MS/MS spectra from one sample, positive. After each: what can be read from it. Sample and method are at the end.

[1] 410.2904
Faint (0-15%): 207.1727 163.1482 [C12H19+] 147.1169 [C11H15+] 121.1009 [C9H13+] 95.0862 [C7H11+] 93.0699 [C7H9+] 85.0289 [C4H5O2+]. Moderate (15-50%): 189.1638 [C14H21+] 144.1017 [C7H14NO2+] 133.1010 [C10H13+] 119.0866 [C9H11+] 109.1016 [C8H13+] 107.0856 [C8H11+]. Intense (50-100%): 410.2901 [C23H40NO5+ precursor].
Interpretation: Ion C23H40NO5+, likely [M+H]+ of C23H39NO5; structure open. Confidence 0.79. Retention time: 5.6 min.

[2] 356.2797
Moderate (15-50%): 297.2064 [C17H29O4+ (C3H9N lost)] 215.1765 199.1485 161.1339 145.1024 135.1172 [C10H15+] 121.1020 [C9H13+] 119.0855 [C9H11+] 109.1008 [C8H13+] 107.0861 [C8H11+] 105.0692 [C8H9+]. Intense (50-100%): 356.2811 [C20H38NO4+ precursor] 147.1164 [C11H15+] 85.0294 [C4H5O2+].
Interpretation: Probably CAR 13:1, C20H38NO4, as [M]+. This scan alone may not settle the call. Confidence 0.71. Retention time: 5.6 min.

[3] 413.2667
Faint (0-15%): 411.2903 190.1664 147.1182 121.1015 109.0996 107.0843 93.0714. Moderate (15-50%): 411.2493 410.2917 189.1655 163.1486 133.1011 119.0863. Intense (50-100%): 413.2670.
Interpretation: Ion C24H38NaO4+, likely [M+Na]+ of C24H38O4; structure open. Retention time: 5.7 min.

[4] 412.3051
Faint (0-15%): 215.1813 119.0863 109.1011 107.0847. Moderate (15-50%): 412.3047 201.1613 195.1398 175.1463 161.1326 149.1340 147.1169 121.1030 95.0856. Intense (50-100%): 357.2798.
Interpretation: Ion formula probably C23H42NO5+. This scan alone may not settle the call. Retention time: 5.7 min.

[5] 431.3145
Faint (0-15%): 414.2419 358.2830 261.1853 [C17H25O2+] 201.1632 [C15H21+] 189.1642 [C14H21+] 173.1336 [C13H17+] 147.1182 133.1027 121.1015 [C9H13+]. Moderate (15-50%): 413.2362 395.2250 215.1808 161.1324 [C12H17+]. Intense (50-100%): 357.2789 [C24H37O2+ (C3H6O2 lost)].
Interpretation: Ion formula probably C27H43O4+. Class: Steroids and steroid derivatives. Confidence 0.65. Retention time: 5.7 min.

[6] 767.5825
Faint (0-15%): 391.2846 [C24H39O4+] 377.2286 375.2878 374.2769 356.2674 340.2735 309.2571 [C23H33+] 247.1715 149.1340. Moderate (15-50%): 373.2731 [C24H37O3+] 358.2823 355.2638 [C24H35O2+] 339.2693 [C24H35O+]. Intense (50-100%): 357.2792 [C24H37O2+].
Interpretation: Tentatively CC(CCC(=O)OC1CCC2(C)C(CCC3C2CC(O)C2(C)C(C(C)CCC(=O)O)CCC32)C1)C1CCC2C3CCC4CC(O)CCC4(C)C3CC(O)C12C or a related isomer (C48H78O7, [M+H]+). Class: Steroids and steroid derivatives. Confidence 0.52. Retention time: 5.8 min.
Possible structures for C48H78O7 [M+H]+ (probability): CC(CCC(=O)OC1CCC2(C)C(C1)CC(O)C1C2CCC2(C)C(C(C)CCC(=O)O)CCC12)C1CCC2C3C(O)CC4CC(O)CCC4(C)C3CCC12C (12%); CC(CCC(=O)OC1CCC2(C)C(CCC3C2CC(O)C2(C)C(C(C)CCC(=O)O)CCC32)C1)C1CCC2C3CCC4CC(O)CCC4(C)C3CC(O)C12C (8%); CC(CCC(=O)O)C1CCC2C3C(O)CC4CC(OC(=O)CCC(C)C5CCC6C7CCC8CC(O)CCC8(C)C7CC(O)C56C)CCC4(C)C3CCC12C (3%); CC(CCC(=O)OC1CCC2(C)C(C1)CC(O)C1C2CCC2(C)C(C(C)CCC(=O)O)CCC12)C1CCC2C3CC(O)C4CC(O)CCC4(C)C3CCC12C (3%); CC(CCC(=O)OC1CC2CC(O)CCC2(C)C2CCC3(C)C(C(C)CCC(=O)O)CCC3C12)C1CCC2C3C(O)CC4CC(O)CCC4(C)C3CCC12C (3%); none of these (71%)

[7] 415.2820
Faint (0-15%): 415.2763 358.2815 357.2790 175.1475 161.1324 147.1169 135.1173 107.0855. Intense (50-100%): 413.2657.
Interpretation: Ion formula C24H40NaO4+; adduct and structure open. Retention time: 5.8 min.

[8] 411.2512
Faint (0-15%): 395.2946 355.2639 309.2567 197.1322 [C15H17+] 191.1789 [C14H23+] 157.1023 [C12H13+] 144.1024 135.1177 [C10H15+] 121.1017 [C9H13+] 109.0999 97.1023 93.0669. Moderate (15-50%): 85.0297. Intense (50-100%): 411.2502 [C24H36NaO4+ precursor].
Interpretation: Ion C24H36NaO4+, likely [M+Na]+ of C24H36O4; structure open. Class: Steroids and steroid derivatives. This scan alone may not settle the call. Confidence 0.80. Retention time: 5.9 min.
Possible structures for C24H36O4 [M+Na]+ (probability): 3,12-Diketocholanic acid, CC(CCC(=O)O)C1CCC2C3CCC4CC(=O)CCC4(C)C3CC(=O)C12C (32%); 7alpha-hydroxy-3-oxochol-4-en-24-oate, CC(CCC(=O)O)C1CCC2C3C(O)CC4=CC(=O)CCC4(C)C3CCC12C (13%); 3,6-Diketocholanic acid, CC(CCC(=O)O)C1CCC2C3CC(=O)C4CC(=O)CCC4(C)C3CCC12C (7%); CC(CCC(=O)O)C1CC(=O)C2=C3CCC4CC(O)CCC4(C)C3CCC21C (4%); none of these (44%)

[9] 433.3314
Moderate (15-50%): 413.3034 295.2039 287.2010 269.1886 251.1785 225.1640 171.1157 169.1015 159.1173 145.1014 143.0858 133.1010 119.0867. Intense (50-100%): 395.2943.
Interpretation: Ion formula C27H45O4+; adduct and structure open. Retention time: 5.9 min.

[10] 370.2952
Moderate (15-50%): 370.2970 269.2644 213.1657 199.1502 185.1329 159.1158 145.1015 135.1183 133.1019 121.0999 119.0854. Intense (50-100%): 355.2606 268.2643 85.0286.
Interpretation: Ion formula C21H40NO4+; adduct and structure open. This scan alone may not settle the call. Retention time: 6.0 min.

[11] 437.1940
Faint (0-15%): 215.1785 201.1676 189.1617 187.1474 [C14H19+] 177.1290 173.1336 [C13H17+] 121.1010 [C9H13+] 119.0850 [C9H11+] 109.1001 107.0857 [C8H11+] 95.0845. Moderate (15-50%): 161.1317 [C12H17+] 159.1173 [C12H15+]. Intense (50-100%): 437.1943 [C24H30NaO6+ precursor].
Interpretation: Ion formula probably C24H30NaO6+. This scan alone may not settle the call. Confidence 0.81. Retention time: 6.0 min.

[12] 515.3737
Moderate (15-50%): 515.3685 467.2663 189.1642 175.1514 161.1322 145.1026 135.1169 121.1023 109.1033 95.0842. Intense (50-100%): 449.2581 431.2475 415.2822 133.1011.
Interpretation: Ion formula probably C32H51O5+. Retention time: 6.1 min.

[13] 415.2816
Faint (0-15%): 358.2815 355.2641 [C24H35O2+ (H5NaO2 lost)] 247.1708 215.1787 [C16H23+] 175.1489 [C13H19+] 161.1332 [C12H17+] 147.1165 [C11H15+] 135.1168 [C10H15+] 133.1019 [C10H13+] 121.1005 [C9H13+] 119.0858 [C9H11+]. Moderate (15-50%): 357.2784 [C24H37O2+ (H3NaO2 lost)]. Intense (50-100%): 415.2814 [C24H40NaO4+ precursor] 413.2654.
Interpretation: Ion formula C24H40NaO4+; adduct and structure open. Class: Steroids and steroid derivatives. Confidence 1.00. Retention time: 6.2 min.

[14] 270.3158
Faint (0-15%): 159.1927 156.1741 [C10H22N+] 133.1010. Moderate (15-50%): 158.1911 [C10H24N+]. Intense (50-100%): 270.3165 [C18H40N+ precursor].
Interpretation: Likely Dimethyldioctylammonium, CCCCCCCC[N+](C)(C)CCCCCCCC (C18H40N, [M]+). Class: Organonitrogen compounds. Confidence 0.83. Retention time: 6.3 min.
Possible structures for C18H40N [M]+ (probability): Dimethyldioctylammonium, CCCCCCCC[N+](C)(C)CCCCCCCC (83%); none of these (17%)

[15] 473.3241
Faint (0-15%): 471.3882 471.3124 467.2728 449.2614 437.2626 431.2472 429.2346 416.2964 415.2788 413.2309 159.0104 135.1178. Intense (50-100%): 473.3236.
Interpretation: Ion formula probably C27H46NaO5+. This scan alone may not settle the call. Retention time: 6.3 min.

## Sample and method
Species: Acinonyx jubatus
Instrument: maXis
This injection: treatment: original diet (Special Beef); material: feces; method: C18 positive ESI maXis; health: unhealthy
Data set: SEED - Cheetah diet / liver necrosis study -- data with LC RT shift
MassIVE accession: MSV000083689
